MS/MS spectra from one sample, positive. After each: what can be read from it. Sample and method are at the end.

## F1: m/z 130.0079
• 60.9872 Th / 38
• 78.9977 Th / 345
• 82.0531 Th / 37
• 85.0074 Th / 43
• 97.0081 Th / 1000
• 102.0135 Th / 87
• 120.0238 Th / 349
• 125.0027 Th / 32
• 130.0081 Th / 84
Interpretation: Reads as aluminium adduct ion (AlC3H5NO3+). Retention 24.1 min.

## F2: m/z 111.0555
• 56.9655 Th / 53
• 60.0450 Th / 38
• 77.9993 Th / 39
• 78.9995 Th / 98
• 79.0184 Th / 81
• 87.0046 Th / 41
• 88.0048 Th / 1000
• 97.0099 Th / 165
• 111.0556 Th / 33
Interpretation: Ion formula probably C5H7N2O+. This spectrum alone may not be enough to confirm it. Some main peaks are unassigned, so the spectrum may be mixed. Retention 24.8 min.

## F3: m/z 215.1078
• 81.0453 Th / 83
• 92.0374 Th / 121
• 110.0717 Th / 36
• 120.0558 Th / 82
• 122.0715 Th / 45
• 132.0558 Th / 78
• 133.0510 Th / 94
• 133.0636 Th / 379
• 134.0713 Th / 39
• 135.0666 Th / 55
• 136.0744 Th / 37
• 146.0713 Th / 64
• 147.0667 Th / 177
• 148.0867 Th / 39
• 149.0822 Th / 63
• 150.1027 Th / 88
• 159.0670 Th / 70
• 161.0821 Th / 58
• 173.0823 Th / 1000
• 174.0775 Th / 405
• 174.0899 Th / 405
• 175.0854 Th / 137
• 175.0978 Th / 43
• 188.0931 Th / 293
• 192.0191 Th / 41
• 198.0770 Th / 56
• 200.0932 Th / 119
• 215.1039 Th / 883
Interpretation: Small ions: 150.1027 C8H12N3+, 81.0453 C4H5N2+. Retention 23.1 min.

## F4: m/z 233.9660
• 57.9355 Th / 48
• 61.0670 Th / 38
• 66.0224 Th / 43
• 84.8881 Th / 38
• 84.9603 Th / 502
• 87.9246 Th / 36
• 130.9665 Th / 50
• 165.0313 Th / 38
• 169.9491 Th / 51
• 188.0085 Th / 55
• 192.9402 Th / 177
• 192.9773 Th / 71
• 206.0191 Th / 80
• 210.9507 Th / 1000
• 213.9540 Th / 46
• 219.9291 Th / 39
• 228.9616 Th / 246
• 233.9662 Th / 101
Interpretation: Likely inorganic or metal-containing ion. Retention 24.0 min.

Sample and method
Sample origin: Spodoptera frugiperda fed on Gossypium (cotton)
Instrument: Q Exactive
Preparation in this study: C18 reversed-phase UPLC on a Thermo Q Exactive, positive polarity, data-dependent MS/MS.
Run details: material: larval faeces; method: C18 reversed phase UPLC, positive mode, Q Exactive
Study: Massive Cotton pos gutcontent faeces
